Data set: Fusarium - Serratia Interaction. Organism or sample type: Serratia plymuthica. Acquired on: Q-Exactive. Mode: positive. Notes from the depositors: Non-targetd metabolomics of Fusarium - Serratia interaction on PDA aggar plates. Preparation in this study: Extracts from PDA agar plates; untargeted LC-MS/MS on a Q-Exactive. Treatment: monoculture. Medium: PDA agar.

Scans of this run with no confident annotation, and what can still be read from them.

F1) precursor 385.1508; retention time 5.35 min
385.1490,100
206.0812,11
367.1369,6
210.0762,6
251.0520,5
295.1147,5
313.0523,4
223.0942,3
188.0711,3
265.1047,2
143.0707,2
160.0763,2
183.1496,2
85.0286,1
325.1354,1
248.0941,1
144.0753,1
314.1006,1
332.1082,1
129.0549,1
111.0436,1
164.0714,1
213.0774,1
Small ions: 143.0707 C7H11O3+, 129.0549 C6H9O3+, 85.0286 C4H5O2+.

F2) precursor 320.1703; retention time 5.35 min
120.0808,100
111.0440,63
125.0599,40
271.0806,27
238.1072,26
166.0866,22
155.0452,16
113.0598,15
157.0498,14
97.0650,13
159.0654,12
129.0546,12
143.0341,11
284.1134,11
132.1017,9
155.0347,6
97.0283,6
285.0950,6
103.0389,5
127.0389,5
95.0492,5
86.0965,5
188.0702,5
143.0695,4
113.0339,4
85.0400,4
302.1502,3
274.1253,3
Tentative composition C14H26NO7+.
Annotated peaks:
- 238.1072 = C12H16NO4+ (C2H10O3 lost)
- 188.0702 = C11H10NO2+
- 166.0866 = C9H12NO2+
- 159.0654 = C7H11O4+
- 157.0498 = C7H9O4+
- 155.0347 = C7H7O4+
- 143.0695 = C7H11O3+
- 143.0341 = C6H7O4+
- 132.1017 = C6H14NO2+
- 129.0546 = C6H9O3+
- 127.0389 = C6H7O3+
- 125.0599 = C7H9O2+
- 120.0808 = C8H10N+
- 113.0598 = C6H9O2+
- 111.0440 = C6H7O2+
- 103.0389 = C4H7O3+
- 97.0650 = C6H9O+
- 97.0283 = C5H5O2+
- 95.0492 = C6H7O+
- 86.0965 = C5H12N+

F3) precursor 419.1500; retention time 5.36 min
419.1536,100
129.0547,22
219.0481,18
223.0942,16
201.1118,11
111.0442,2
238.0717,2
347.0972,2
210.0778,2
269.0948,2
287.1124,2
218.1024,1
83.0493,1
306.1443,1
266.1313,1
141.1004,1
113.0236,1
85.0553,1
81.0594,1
Small ions: 129.0547 C6H9O3+, 113.0236 C5H5O3+, 111.0442 C6H7O2+, 83.0493 C5H7O+.

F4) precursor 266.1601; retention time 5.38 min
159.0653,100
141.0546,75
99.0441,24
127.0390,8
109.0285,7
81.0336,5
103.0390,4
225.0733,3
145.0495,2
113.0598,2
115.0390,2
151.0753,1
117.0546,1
C11H24NO6+; most likely C11H20O6 as [M+NH4]+. No structure assigned. Much of the strong signal is not assigned to this ion.

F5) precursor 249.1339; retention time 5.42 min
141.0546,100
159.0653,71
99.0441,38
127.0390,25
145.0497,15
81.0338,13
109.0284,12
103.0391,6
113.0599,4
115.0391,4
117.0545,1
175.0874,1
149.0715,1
C11H21O6+; most likely C11H20O6 as [M+H]+. No structure assigned.
Annotated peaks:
- 159.0653 = C7H11O4+ (C4H10O2 lost)
- 145.0497 = C6H9O4+
- 127.0390 = C6H7O3+
- 115.0391 = C5H7O3+
- 113.0599 = C6H9O2+
- 109.0284 = C6H5O2+
- 103.0391 = C4H7O3+
- 99.0441 = C5H7O2+
- 81.0338 = C5H5O+

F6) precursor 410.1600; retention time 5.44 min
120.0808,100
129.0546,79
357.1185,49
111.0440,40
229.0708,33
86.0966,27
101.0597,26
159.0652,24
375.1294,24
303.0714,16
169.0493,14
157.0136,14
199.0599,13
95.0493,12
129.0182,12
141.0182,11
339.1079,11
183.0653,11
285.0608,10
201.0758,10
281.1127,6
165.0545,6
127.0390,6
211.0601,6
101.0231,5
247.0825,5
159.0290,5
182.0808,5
Small ions: 157.0136 C6H5O5+, 129.0546 C6H9O3+, 127.0390 C6H7O3+, 120.0808 C8H10N+, 111.0440 C6H7O2+, 101.0597 C5H9O2+, 101.0231 C4H5O3+, 95.0493 C6H7O+, 86.0966 C5H12N+. Possible markers: 120.0808 (phenylalanine immonium), 86.0966 (leucine or isoleucine immonium).

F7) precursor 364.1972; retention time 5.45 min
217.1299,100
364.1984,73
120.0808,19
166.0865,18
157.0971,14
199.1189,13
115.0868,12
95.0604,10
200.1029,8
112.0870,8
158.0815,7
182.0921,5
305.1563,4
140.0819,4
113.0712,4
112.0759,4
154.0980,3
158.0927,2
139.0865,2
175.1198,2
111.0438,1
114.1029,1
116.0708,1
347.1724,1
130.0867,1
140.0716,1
[M+H]+ of C17H25N5O4; a weak lead is CC(=O)NC(CCCN=C(N)N)C(=O)NC(Cc1ccccc1)C(=O)O or something close to it. Class: Polypeptides.
Annotated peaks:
- 364.1984 = precursor
- 217.1299 = C8H17N4O3+
- 200.1029 = C8H14N3O3+
- 199.1189 = C8H15N4O2+
- 182.0921 = C8H12N3O2+
- 166.0865 = C9H12NO2+
- 158.0815 = C7H12NO3+
- 157.0971 = C7H13N2O2+
- 140.0819 = C6H10N3O+
- 120.0808 = C8H10N+
- 115.0868 = C5H11N2O+
- 112.0870 = C5H10N3+
- 95.0604 = C5H7N2+
Candidates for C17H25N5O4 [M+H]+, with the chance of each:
- 41% CC(=O)NC(CCCN=C(N)N)C(=O)NC(Cc1ccccc1)C(=O)O
- 59% something else

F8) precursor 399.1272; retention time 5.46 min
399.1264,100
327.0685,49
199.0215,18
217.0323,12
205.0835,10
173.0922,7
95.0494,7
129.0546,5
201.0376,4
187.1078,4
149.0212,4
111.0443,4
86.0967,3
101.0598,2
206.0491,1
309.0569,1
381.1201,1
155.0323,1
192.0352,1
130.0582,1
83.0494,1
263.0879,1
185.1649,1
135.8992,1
C16H24NaO10+; most likely C16H24O10 as [M+Na]+. No structure assigned.
Annotated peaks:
- 399.1264 = precursor
- 327.0685 = C12H16NaO9+ (C4H8O lost)
- 217.0323 = C6H10NaO7+
- 205.0835 = C10H14NaO3+
- 201.0376 = C6H10NaO6+
- 199.0215 = C6H8NaO6+
- 149.0212 = C6H6NaO3+
- 129.0546 = C6H9O3+
- 111.0443 = C6H7O2+
- 101.0598 = C5H9O2+
- 95.0494 = C6H7O+

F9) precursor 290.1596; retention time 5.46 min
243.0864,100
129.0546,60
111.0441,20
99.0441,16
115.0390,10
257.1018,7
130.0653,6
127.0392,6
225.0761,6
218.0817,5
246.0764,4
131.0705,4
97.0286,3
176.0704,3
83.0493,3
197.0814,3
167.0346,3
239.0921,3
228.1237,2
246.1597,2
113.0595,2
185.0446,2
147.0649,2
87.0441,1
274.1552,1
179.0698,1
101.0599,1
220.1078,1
Tentative composition C13H24NO6+.
Annotated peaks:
- 131.0705 = C6H11O3+
- 130.0653 = C9H8N+
- 129.0546 = C6H9O3+
- 127.0392 = C6H7O3+
- 115.0390 = C5H7O3+
- 111.0441 = C6H7O2+
- 99.0441 = C5H7O2+

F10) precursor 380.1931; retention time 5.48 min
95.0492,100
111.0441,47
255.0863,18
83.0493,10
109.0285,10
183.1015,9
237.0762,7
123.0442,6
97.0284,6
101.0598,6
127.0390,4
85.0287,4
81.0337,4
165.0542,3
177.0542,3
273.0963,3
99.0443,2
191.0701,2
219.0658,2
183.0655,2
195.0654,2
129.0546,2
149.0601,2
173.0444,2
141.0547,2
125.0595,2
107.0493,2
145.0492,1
Small ions: 123.0442 C7H7O2+, 111.0441 C6H7O2+, 109.0285 C6H5O2+, 101.0598 C5H9O2+, 97.0284 C5H5O2+, 95.0492 C6H7O+, 83.0493 C5H7O+.

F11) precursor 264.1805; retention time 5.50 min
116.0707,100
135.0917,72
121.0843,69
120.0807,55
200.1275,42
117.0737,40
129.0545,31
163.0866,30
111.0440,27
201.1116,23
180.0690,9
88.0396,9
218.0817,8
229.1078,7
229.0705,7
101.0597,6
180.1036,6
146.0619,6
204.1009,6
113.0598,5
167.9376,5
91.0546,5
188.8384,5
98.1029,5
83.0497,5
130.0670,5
Tentative composition C12H26NO5+.
Annotated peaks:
- 201.1116 = C10H17O4+ (C2H9NO lost)
- 200.1275 = C10H18NO3+ (C2H8O2 lost)
- 129.0545 = C6H9O3+
- 113.0598 = C6H9O2+
- 111.0440 = C6H7O2+
- 101.0597 = C5H9O2+
- 91.0546 = C7H7+
- 83.0497 = C5H7O+

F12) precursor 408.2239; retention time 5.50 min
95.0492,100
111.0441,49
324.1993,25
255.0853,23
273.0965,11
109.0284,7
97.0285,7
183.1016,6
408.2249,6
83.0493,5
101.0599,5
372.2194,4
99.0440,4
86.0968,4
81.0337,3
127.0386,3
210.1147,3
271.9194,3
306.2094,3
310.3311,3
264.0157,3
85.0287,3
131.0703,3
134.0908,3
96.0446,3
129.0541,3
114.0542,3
Small ions: 111.0441 C6H7O2+, 97.0285 C5H5O2+, 95.0492 C6H7O+, 83.0493 C5H7O+. Candidate ion formulas, none certain: C19H38NO4S2+ (score 0.16, explains 75%).

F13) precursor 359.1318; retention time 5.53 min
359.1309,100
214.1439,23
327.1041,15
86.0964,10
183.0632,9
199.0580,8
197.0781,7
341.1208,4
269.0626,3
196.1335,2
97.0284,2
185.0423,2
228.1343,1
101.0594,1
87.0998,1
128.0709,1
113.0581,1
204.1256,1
Precursor loses H2O to 341.1208, C6H10O5 to 197.0781. Small ions: 97.0284 C5H5O2+, 86.0964 C5H12N+. Possible markers: 86.0964 (leucine or isoleucine immonium).

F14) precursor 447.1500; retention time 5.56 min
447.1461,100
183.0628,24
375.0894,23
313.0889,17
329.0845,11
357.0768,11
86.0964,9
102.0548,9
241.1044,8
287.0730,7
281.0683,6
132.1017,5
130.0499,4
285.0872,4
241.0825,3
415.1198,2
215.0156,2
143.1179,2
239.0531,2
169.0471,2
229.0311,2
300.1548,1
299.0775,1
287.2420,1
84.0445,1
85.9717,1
Small ions: 143.1179 C7H15N2O+, 130.0499 C5H8NO3+, 102.0548 C4H8NO2+, 86.0964 C5H12N+, 84.0445 C4H6NO+. Possible markers: 86.0964 (leucine or isoleucine immonium).

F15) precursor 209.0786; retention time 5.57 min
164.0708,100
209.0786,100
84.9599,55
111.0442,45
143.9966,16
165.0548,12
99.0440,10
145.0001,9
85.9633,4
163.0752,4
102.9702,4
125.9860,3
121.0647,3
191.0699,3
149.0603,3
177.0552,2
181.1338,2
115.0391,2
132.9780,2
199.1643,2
Tentative composition C9H14NaO4+. This ion alone may not settle the call.

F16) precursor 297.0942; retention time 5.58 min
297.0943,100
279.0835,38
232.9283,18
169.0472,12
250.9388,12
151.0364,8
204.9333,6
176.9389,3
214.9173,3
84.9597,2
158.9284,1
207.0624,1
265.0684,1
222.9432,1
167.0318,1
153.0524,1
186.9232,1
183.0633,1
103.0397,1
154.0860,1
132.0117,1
C12H18NaO7+; most likely C12H18O7 as [M+Na]+. No structure assigned.
Annotated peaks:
- 297.0943 = precursor
- 279.0835 = C12H16NaO6+ (H2O lost)
- 169.0472 = C6H10NaO4+
- 151.0364 = C6H8NaO3+

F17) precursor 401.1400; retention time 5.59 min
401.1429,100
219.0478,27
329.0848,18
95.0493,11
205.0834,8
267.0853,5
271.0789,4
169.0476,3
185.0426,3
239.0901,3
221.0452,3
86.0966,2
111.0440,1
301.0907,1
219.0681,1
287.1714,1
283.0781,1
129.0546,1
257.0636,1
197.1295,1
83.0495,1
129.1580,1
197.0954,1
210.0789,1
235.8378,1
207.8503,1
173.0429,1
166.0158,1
Small ions: 95.0493 C6H7O+, 86.0966 C5H12N+.

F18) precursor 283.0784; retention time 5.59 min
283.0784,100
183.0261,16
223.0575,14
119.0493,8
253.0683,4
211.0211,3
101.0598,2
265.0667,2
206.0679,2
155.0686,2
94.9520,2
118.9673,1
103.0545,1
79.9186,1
Tentative composition C11H16NaO7+.
Annotated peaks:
- 283.0784 = precursor
- 253.0683 = C10H14NaO6+ (CH2O lost)
- 223.0575 = C9H12NaO5+ (C2H4O2 lost)
- 211.0211 = C7H8NaO6+ (C4H8O lost)
- 183.0261 = C6H8NaO5+
- 155.0686 = C6H12NaO3+
- 119.0493 = C8H7O+
- 103.0545 = C8H7+
- 101.0598 = C5H9O2+

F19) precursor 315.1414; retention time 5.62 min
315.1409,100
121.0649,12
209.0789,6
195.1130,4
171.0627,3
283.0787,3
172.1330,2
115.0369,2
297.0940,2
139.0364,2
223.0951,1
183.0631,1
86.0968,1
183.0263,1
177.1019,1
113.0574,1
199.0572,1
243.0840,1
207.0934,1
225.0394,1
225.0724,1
Small ions: 121.0649 C8H9O+, 86.0968 C5H12N+.
